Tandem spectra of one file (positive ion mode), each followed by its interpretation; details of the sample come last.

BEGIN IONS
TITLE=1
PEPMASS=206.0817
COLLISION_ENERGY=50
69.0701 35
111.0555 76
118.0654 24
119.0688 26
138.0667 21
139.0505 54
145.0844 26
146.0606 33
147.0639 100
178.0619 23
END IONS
Ion formula probably C11H12NO3+. This scan alone may not settle the call. Some main peaks are unassigned, so the spectrum may be mixed.

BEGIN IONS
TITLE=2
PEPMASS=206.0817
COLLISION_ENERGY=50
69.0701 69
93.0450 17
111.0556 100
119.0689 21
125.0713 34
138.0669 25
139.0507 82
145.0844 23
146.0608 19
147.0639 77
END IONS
Ion formula probably C11H12NO3+. This scan alone may not settle the call. Some main peaks are unassigned, so the spectrum may be mixed.

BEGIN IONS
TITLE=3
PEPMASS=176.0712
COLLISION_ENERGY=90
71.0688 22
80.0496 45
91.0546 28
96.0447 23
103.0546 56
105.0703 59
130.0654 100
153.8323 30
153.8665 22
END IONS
C10H10NO2+; most likely C10H9NO2 as [M+H]+. No structure assigned.
Fragment ions: 80.0496 C5H6N+ (loss of C5H4O2) | 91.0546 C7H7+ (loss of C3H3NO2) | 96.0447 C5H6NO+ (loss of C5H4O) | 103.0546 C8H7+ (loss of C2H3NO2) | 105.0703 C8H9+ (loss of C2HNO2) | 130.0654 C9H8N+ (loss of CH2O2)

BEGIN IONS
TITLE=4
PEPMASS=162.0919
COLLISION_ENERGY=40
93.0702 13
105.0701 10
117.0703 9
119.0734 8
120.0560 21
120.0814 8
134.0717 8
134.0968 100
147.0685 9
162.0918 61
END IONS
C10H12NO+; most likely C10H11NO as [M+H]+. No structure assigned.
Fragment ions: 93.0702 C7H9+ (loss of C3H3NO) | 105.0701 C8H9+ (loss of C2H3NO) | 117.0703 C9H9+ (loss of CH3NO) | 120.0814 C8H10N+ (loss of C2H2O) | 134.0968 C9H12N+ (loss of CO) | 162.0918 C10H12NO+ (precursor)

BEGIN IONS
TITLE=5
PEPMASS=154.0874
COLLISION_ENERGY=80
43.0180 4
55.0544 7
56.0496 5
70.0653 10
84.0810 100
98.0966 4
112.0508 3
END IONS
Ion formula C8H12NO2+; adduct and structure open.
Chance of each structure for C8H13NO3 [M+H-H2O]+: 1-acetylpiperidine-2-carboxylic acid, CC(=O)N1CCCCC1C(=O)O: 0.21 | something else: 0.79
Fragment ions: 43.0180 C2H3O+ | 55.0544 C4H7+ (loss of C4H5NO2) | 56.0496 C3H6N+ (loss of C5H6O2) | 70.0653 C4H8N+ (loss of C4H4O2) | 84.0810 C5H10N+ (loss of C3H2O2)

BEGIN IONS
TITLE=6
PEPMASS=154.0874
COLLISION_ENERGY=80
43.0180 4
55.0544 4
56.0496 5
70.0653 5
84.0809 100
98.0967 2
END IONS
Ion formula C8H12NO2+; adduct and structure open.
Chance of each structure for C8H13NO3 [M+H-H2O]+: 1-acetylpiperidine-2-carboxylic acid, CC(=O)N1CCCCC1C(=O)O: 0.21 | something else: 0.79
Fragment ions: 43.0180 C2H3O+ | 56.0496 C3H6N+ (loss of C5H6O2) | 70.0653 C4H8N+ (loss of C4H4O2) | 84.0809 C5H10N+ (loss of C3H2O2)

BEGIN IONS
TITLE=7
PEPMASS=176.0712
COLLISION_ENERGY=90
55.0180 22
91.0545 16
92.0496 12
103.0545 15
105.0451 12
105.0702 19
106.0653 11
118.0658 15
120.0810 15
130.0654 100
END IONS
C10H10NO2+; most likely C10H9NO2 as [M+H]+. No structure assigned.
Fragment ions: 55.0180 C3H3O+ | 91.0545 C7H7+ (loss of C3H3NO2) | 92.0496 C6H6N+ (loss of C4H4O2) | 103.0545 C8H7+ (loss of C2H3NO2) | 105.0702 C8H9+ (loss of C2HNO2) | 106.0653 C7H8N+ (loss of C3H2O2) | 118.0658 C8H8N+ (loss of C2H2O2) | 120.0810 C8H10N+ (loss of C2O2) | 130.0654 C9H8N+ (loss of CH2O2)

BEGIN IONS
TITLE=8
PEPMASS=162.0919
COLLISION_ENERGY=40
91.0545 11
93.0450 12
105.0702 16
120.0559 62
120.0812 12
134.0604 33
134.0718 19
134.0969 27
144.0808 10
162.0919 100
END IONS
C10H12NO+; most likely C10H11NO as [M+H]+. No structure assigned.

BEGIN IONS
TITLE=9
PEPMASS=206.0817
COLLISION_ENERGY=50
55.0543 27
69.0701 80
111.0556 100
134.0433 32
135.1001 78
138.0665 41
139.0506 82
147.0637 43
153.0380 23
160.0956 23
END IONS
Ion formula probably C11H12NO3+. This scan alone may not settle the call. Some main peaks are unassigned, so the spectrum may be mixed.

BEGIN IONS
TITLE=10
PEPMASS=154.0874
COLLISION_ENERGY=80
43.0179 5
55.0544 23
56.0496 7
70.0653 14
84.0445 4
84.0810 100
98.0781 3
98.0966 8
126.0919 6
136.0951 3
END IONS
C8H12NO2+; most likely C8H11NO2 as [M+H]+. No structure assigned.
Fragment ions: 43.0179 C2H3O+ | 55.0544 C4H7+ (loss of C4H5NO2) | 56.0496 C3H6N+ (loss of C5H6O2) | 70.0653 C4H8N+ (loss of C4H4O2) | 84.0810 C5H10N+ (loss of C3H2O2) | 98.0966 C6H12N+ (loss of C2O2) | 126.0919 C7H12NO+ (loss of CO)

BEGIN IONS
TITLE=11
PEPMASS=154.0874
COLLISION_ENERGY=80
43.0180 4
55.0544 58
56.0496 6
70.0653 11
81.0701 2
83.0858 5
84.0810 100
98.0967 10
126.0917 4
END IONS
Ion formula C8H12NO2+; adduct and structure open.
Chance of each structure for C8H13NO3 [M+H-H2O]+: 1-acetylpiperidine-2-carboxylic acid, CC(=O)N1CCCCC1C(=O)O: 0.21 | something else: 0.79
Fragment ions: 55.0544 C4H7+ (loss of C4H5NO2) | 56.0496 C3H6N+ (loss of C5H6O2) | 70.0653 C4H8N+ (loss of C4H4O2) | 83.0858 C6H11+ (loss of C2HNO2) | 84.0810 C5H10N+ (loss of C3H2O2) | 98.0967 C6H12N+ (loss of C2O2) | 126.0917 C7H12NO+ (loss of CO)

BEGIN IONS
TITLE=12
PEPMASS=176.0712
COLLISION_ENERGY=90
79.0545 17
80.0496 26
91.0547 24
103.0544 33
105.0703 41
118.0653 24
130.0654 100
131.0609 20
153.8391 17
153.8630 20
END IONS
C10H10NO2+; most likely C10H9NO2 as [M+H]+. No structure assigned.
Chance of each structure for C10H9NO2 [M+H]+: Indole-3-acetic acid, O=C(O)Cc1c[nH]c2ccccc12: 0.16 | something else: 0.84
Fragment ions: 79.0545 C6H7+ (loss of C4H3NO2) | 80.0496 C5H6N+ (loss of C5H4O2) | 91.0547 C7H7+ (loss of C3H3NO2) | 103.0544 C8H7+ (loss of C2H3NO2) | 105.0703 C8H9+ (loss of C2HNO2) | 118.0653 C8H8N+ (loss of C2H2O2) | 130.0654 C9H8N+ (loss of CH2O2)

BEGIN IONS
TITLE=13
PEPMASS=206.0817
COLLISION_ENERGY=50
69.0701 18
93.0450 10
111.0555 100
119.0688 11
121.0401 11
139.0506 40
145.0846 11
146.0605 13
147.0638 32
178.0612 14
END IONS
Ion formula probably C11H12NO3+. This scan alone may not settle the call. Some main peaks are unassigned, so the spectrum may be mixed.

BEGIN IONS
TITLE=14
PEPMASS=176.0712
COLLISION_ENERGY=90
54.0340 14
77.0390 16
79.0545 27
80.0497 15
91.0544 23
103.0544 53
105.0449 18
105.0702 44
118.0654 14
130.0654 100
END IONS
C10H10NO2+; most likely C10H9NO2 as [M+H]+. No structure assigned.
Fragment ions: 54.0340 C3H4N+ | 77.0390 C6H5+ (loss of C4H5NO2) | 79.0545 C6H7+ (loss of C4H3NO2) | 80.0497 C5H6N+ (loss of C5H4O2) | 91.0544 C7H7+ (loss of C3H3NO2) | 103.0544 C8H7+ (loss of C2H3NO2) | 105.0702 C8H9+ (loss of C2HNO2) | 118.0654 C8H8N+ (loss of C2H2O2) | 130.0654 C9H8N+ (loss of CH2O2)

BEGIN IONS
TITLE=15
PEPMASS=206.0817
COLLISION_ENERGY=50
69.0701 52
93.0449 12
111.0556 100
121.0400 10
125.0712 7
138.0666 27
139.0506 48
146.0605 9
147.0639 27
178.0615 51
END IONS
Ion formula probably C11H12NO3+. This scan alone may not settle the call. Some main peaks are unassigned, so the spectrum may be mixed.

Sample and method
Source: Bacteroides uniformis
MS platform: Thermo Orbitrap Exploris 480
Preparation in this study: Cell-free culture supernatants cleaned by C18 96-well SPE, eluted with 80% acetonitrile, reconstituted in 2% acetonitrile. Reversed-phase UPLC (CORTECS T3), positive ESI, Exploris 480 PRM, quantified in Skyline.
Sample metadata: material: culture supernatant; strain: strain A3; medium: tryptic soy broth; chromatography: Reversed phase; CORTECS UPLC T3 (50 x 2.1mm, 1.6um); sample source: Human gut bacteria
Project: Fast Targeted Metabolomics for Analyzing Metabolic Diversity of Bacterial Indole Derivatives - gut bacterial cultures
